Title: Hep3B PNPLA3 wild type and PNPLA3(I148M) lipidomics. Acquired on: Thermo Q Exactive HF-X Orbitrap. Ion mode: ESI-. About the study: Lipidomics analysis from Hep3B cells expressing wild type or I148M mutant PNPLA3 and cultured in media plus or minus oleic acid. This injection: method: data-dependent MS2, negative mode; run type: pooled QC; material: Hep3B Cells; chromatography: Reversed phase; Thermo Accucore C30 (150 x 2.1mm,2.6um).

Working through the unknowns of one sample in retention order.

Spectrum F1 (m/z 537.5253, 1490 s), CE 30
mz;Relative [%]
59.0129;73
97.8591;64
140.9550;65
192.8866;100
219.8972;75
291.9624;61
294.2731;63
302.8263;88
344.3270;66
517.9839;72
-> Likely inorganic or metal-containing ion.

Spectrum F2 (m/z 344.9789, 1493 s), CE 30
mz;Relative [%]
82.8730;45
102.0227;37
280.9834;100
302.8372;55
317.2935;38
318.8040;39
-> Likely inorganic or metal-containing ion.

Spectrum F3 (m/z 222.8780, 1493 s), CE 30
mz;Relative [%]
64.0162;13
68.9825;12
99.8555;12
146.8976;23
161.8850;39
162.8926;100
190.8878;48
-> Likely inorganic or metal-containing ion. The spectrum may be mixed.

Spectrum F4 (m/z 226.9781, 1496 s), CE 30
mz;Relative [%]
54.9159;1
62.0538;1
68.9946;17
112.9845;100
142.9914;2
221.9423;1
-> Ion formula probably C4HF6O4-.

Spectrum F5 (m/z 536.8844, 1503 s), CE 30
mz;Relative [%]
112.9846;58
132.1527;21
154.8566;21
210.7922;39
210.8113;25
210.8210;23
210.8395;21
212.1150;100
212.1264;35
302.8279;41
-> Likely inorganic or metal-containing ion.

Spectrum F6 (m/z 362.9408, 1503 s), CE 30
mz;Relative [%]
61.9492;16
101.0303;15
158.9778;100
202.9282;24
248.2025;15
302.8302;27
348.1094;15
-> Likely inorganic or metal-containing ion.

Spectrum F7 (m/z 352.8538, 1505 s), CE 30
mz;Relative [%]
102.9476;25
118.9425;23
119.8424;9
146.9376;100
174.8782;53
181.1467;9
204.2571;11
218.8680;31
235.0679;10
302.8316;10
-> Likely inorganic or metal-containing ion.

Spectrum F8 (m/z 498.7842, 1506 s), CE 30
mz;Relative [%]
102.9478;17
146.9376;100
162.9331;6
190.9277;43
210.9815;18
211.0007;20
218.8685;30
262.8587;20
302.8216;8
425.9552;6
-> Likely inorganic or metal-containing ion.

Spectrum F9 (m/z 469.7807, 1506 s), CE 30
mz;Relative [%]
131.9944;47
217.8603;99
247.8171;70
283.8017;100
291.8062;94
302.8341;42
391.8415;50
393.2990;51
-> Likely inorganic or metal-containing ion.

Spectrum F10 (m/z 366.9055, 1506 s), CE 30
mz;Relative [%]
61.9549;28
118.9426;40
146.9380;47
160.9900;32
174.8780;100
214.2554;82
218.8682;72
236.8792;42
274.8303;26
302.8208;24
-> Likely inorganic or metal-containing ion.

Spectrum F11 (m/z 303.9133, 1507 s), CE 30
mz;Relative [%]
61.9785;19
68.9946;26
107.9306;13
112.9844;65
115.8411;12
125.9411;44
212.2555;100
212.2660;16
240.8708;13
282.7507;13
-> Likely inorganic or metal-containing ion.

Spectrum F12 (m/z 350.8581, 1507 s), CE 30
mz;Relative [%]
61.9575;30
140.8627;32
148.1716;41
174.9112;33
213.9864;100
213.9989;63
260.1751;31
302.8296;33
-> Likely inorganic or metal-containing ion.

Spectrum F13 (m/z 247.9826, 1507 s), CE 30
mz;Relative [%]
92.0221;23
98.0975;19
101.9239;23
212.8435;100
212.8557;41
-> Likely inorganic or metal-containing ion.

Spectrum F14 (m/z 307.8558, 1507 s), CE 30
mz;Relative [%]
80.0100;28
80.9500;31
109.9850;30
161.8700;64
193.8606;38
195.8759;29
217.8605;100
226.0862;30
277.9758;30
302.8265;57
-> Likely inorganic or metal-containing ion.

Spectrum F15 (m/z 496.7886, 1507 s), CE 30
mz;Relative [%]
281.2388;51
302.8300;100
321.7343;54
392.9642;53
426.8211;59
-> Likely inorganic or metal-containing ion.

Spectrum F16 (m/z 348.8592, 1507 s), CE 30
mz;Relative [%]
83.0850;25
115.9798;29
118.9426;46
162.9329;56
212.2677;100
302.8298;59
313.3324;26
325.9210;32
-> Likely inorganic or metal-containing ion.

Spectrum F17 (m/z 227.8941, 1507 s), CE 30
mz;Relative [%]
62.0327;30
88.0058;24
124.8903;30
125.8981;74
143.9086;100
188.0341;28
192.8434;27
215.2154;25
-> Likely inorganic or metal-containing ion.

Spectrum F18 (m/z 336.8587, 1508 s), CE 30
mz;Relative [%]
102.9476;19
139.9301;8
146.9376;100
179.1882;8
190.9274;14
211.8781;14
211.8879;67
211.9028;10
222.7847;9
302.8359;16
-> Likely inorganic or metal-containing ion.

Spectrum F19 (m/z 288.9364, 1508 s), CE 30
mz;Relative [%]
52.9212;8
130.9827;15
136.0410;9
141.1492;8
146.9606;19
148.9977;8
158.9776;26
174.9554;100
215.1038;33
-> Likely inorganic or metal-containing ion.

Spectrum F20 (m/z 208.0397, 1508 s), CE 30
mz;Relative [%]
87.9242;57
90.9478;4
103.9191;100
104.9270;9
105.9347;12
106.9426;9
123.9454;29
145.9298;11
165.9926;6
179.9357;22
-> Likely inorganic or metal-containing ion. The spectrum may be mixed.

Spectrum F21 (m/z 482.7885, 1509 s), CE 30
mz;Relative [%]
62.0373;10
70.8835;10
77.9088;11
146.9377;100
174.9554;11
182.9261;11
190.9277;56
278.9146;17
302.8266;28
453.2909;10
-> Likely inorganic or metal-containing ion.

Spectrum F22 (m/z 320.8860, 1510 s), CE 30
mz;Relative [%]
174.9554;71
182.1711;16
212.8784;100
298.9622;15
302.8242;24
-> Likely inorganic or metal-containing ion.

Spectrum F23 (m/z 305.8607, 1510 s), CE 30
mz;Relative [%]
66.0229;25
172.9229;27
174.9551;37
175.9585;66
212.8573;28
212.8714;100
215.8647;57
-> Likely inorganic or metal-containing ion.

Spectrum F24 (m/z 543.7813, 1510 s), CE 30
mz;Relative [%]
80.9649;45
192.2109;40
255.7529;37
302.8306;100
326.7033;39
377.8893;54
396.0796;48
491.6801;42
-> Likely inorganic or metal-containing ion.

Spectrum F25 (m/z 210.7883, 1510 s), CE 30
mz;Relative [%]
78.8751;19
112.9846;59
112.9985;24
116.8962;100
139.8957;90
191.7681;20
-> Likely inorganic or metal-containing ion. The spectrum may be mixed.

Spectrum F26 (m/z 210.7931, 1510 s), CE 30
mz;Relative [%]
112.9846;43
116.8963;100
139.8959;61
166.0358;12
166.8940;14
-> Likely inorganic or metal-containing ion. The spectrum may be mixed.

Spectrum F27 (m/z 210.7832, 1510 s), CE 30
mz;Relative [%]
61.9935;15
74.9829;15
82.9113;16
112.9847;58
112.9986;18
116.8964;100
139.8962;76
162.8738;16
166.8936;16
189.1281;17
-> Likely inorganic or metal-containing ion.

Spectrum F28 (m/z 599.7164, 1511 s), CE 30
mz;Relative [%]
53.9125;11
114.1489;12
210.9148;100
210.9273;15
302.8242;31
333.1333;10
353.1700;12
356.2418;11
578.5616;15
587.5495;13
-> Likely inorganic or metal-containing ion.

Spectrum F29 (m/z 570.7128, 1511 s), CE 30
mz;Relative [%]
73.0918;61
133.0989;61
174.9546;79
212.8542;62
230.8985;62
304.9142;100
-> Likely inorganic or metal-containing ion.

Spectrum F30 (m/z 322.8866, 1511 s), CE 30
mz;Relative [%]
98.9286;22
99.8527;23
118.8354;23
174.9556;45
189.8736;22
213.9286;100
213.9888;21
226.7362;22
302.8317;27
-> Likely inorganic or metal-containing ion.

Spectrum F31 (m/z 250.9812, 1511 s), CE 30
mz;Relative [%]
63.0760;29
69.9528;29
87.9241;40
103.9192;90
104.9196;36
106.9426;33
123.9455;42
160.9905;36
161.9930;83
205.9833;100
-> Likely inorganic or metal-containing ion.

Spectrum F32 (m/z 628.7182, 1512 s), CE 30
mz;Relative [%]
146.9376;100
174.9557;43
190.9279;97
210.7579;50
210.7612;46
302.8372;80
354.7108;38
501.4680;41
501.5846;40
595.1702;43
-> Likely inorganic or metal-containing ion.

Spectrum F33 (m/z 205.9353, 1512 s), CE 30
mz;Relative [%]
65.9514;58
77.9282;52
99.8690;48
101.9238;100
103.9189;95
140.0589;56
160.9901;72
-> Likely inorganic or metal-containing ion.

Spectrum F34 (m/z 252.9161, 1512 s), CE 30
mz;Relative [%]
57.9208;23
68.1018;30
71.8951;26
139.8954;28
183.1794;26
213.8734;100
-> Likely inorganic or metal-containing ion.
